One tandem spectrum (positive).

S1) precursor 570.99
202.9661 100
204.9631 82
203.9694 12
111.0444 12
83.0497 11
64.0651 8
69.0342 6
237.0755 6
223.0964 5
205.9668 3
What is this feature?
By mass alone: 111.0444 C6H7O2+, 83.0497 C5H7O+, 69.0342 C4H5O+. Formula: undetermined. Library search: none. Retention 295 s.

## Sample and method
Species: Euphorbiaceae
Mass spectrometer: Q-Exactive Plus
Preparation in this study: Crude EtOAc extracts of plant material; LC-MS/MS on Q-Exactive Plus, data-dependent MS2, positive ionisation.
Material: plant crude extract
Extract: ethyl acetate
Setting: New Caledonia
Method: Q-Exactive Plus, ddMS2, positive mode
Dataset: New Caledonian Euphorbiaceae part2
